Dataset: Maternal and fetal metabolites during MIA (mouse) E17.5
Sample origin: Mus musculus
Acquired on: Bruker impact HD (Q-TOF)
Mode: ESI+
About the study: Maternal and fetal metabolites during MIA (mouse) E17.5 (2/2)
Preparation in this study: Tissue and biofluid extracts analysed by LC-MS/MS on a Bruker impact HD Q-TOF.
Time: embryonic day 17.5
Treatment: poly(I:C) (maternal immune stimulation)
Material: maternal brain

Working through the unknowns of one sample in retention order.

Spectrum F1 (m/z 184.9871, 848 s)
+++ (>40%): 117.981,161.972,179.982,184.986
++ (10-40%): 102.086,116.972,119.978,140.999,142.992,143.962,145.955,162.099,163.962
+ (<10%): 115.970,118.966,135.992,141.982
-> Reads as inorganic or metal-containing ion.

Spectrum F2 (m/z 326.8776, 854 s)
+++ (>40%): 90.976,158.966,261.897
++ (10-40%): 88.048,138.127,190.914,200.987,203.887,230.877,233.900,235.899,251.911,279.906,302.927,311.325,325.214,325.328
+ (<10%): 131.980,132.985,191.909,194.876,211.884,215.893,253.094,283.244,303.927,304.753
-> Reads as inorganic or metal-containing ion. A better scan would help confirm this.

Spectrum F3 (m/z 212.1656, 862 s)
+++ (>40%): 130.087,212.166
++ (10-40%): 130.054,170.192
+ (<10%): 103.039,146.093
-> Composition C12H22NO2+; not identified further. A better scan would help confirm this.
Structure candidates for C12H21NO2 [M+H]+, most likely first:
1-cyclohexylpiperidine-2-carboxylic acid, O=C(O)C1CCCCN1C1CCCCC1 0.22
1-(cyclohexylamino)cyclopentane-1-carboxylic acid, O=C(O)C1(NC2CCCCC2)CCCC1 0.18
cyclohexyl piperidine-2-carboxylate, O=C(OC1CCCCC1)C1CCCCN1 0.04
none of these 0.56
Peaks:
130.087 = C6H12NO2+ loss of C6H10
212.166 = precursor

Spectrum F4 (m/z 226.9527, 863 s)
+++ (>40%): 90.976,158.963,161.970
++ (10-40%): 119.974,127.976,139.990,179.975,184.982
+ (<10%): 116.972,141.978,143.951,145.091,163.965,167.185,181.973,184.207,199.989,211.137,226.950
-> Reads as inorganic or metal-containing ion.

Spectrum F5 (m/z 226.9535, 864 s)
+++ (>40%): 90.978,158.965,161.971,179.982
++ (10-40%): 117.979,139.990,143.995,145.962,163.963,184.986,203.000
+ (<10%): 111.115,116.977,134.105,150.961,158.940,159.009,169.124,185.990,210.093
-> Reads as inorganic or metal-containing ion. A better scan would help confirm this.

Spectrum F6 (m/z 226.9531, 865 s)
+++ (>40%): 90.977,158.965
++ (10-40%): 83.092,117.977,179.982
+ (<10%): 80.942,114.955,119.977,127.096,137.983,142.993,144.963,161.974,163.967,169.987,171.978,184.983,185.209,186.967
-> Reads as inorganic or metal-containing ion.

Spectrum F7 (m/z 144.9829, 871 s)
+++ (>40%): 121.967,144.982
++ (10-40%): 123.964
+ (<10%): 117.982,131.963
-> Reads as inorganic or metal-containing ion.

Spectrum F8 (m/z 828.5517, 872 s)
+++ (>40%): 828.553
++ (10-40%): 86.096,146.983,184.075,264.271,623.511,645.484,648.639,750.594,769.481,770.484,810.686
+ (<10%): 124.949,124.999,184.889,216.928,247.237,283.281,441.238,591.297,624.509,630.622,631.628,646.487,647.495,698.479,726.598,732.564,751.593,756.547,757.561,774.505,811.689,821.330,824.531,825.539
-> Tentative composition C46H80NNaO8P+.
